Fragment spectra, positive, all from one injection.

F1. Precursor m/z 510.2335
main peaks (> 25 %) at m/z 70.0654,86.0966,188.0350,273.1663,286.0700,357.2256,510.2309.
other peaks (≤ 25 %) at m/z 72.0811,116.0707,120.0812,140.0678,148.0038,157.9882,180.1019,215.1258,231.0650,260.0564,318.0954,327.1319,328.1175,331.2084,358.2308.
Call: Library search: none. No confident formula. By mass alone: 120.0812 C8H10N+, 116.0707 C5H10NO2+, 86.0966 C5H12N+, 72.0811 C4H10N+, 70.0654 C4H8N+. RT = 2.7 min

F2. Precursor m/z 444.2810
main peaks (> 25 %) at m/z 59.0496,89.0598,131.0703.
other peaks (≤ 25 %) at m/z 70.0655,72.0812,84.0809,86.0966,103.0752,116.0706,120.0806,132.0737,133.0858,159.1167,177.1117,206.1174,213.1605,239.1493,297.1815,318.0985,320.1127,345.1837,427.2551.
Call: Best ion formula, uncertain: C19H42NO10+. This scan alone may not settle the call. Confidence 0.75. RT = 2.7 min.
Peak assignments: m/z 59.0496 C3H7O+ | m/z 89.0598 C4H9O2+ | m/z 103.0752 C5H11O2+ | m/z 131.0703 C6H11O3+ | m/z 133.0858 C6H13O3+ | m/z 206.1174 C12H16NO2+ | m/z 239.1493 C10H23O6+

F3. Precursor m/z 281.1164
main peaks (> 25 %) at m/z 107.0492,133.0648,187.0753,281.1165.
other peaks (≤ 25 %) at m/z 86.0963,108.0525,120.0807,121.0840,131.0489,134.0680,145.0648,159.0805,161.0598,175.0746,188.0784,198.0444,219.0811,237.0902,239.1067,263.0704,263.1060,264.1111.
Call: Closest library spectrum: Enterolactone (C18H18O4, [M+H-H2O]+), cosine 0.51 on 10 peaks; too weak to name it. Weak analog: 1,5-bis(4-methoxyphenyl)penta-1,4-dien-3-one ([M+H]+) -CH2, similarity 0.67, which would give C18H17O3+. Candidate ion formulas, none certain: C13H18ClN4O+ (score 0.23, explains 79%). Losses from the precursor: H2O to 263.1060, C2H2O to 239.1067. By mass alone: 120.0807 C8H10N+. RT = 2.7 min

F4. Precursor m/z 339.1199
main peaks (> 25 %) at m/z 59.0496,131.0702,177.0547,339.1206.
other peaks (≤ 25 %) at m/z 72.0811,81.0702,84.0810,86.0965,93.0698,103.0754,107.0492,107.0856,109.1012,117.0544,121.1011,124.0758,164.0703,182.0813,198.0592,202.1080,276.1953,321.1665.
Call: C18H20NaO5+; most likely C18H20O5 as [M+Na]+. No structure assigned. Another ion of the same compound would help confirm this. Confidence 0.71. RT = 2.7 min.
Peak assignments: m/z 59.0496 C3H7O+ | m/z 81.0702 C6H9+ | m/z 93.0698 C7H9+ | m/z 103.0754 C5H11O2+ | m/z 107.0492 C7H7O+ | m/z 107.0856 C8H11+ | m/z 109.1012 C8H13+ | m/z 117.0544 C5H9O3+ | m/z 121.1011 C9H13+ | m/z 131.0702 C6H11O3+ | m/z 177.0547 C10H9O3+ | m/z 339.1206 precursor

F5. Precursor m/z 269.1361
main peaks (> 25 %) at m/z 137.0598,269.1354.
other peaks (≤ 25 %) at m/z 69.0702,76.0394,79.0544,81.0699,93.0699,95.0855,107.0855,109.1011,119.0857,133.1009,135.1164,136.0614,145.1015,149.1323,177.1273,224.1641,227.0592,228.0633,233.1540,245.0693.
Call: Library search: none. No confident formula. By mass alone: 149.1323 C11H17+, 145.1015 C11H13+, 135.1164 C10H15+, 133.1009 C10H13+, 119.0857 C9H11+, 109.1011 C8H13+, 107.0855 C8H11+, 95.0855 C7H11+, 93.0699 C7H9+, 81.0699 C6H9+, 79.0544 C6H7+, 76.0394 C2H6NO2+, 69.0702 C5H9+. RT = 2.7 min

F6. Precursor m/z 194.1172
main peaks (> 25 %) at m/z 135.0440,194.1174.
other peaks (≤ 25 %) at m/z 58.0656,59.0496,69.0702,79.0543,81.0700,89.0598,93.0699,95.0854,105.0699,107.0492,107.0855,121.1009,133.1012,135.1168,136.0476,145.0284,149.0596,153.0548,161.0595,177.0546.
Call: Best ion formula, uncertain: C11H16NO2+. Confidence 0.79. RT = 2.7 min.
Peak assignments: m/z 58.0656 C3H8N+ | m/z 59.0496 C3H7O+ | m/z 69.0702 C5H9+ | m/z 79.0543 C6H7+ | m/z 81.0700 C6H9+ | m/z 93.0699 C7H9+ | m/z 95.0854 C7H11+ | m/z 105.0699 C8H9+ | m/z 107.0492 C7H7O+ | m/z 107.0855 C8H11+ | m/z 121.1009 C9H13+ | m/z 133.1012 C10H13+ | m/z 135.0440 C8H7O2+ | m/z 135.1168 C10H15+ | m/z 149.0596 C9H9O2+ | m/z 194.1174 precursor
Structure candidates for C11H16NO2 [M]+, most likely first: (4-carboxyphenyl)methyl-trimethylazanium, C[N+](C)(C)Cc1ccc(C(=O)O)cc1 0.16 | none of these 0.84

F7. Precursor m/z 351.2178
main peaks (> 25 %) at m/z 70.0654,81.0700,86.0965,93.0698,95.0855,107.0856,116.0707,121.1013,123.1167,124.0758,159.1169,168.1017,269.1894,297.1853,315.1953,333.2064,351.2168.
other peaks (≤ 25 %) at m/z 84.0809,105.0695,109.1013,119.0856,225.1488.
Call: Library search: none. No confident formula. Losses from the precursor: H2O to 333.2064, 3 H2O to 297.1853. By mass alone: 159.1169 C12H15+, 123.1167 C9H15+, 121.1013 C9H13+, 119.0856 C9H11+, 116.0707 C5H10NO2+, 109.1013 C8H13+, 107.0856 C8H11+, 105.0695 C8H9+, 95.0855 C7H11+, 93.0698 C7H9+, 86.0965 C5H12N+, 84.0809 C5H10N+, 81.0700 C6H9+, 70.0654 C4H8N+. RT = 2.7 min

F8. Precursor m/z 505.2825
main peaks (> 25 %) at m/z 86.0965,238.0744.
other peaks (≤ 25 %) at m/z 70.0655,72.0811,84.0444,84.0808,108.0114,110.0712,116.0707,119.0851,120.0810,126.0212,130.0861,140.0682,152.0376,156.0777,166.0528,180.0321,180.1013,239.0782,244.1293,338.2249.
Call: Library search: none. No confident formula. By mass alone: 120.0810 C8H10N+, 116.0707 C5H10NO2+, 86.0965 C5H12N+, 72.0811 C4H10N+, 70.0655 C4H8N+. RT = 2.7 min

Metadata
Source: Mus musculus
Acquired on: Q Exactive
Preparation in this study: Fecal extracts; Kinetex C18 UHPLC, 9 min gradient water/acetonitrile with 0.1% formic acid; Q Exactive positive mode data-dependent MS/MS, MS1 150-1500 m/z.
Strain: C57BL/6N
Material: feces
Method: C18 UHPLC, Q Exactive, positive mode
Title: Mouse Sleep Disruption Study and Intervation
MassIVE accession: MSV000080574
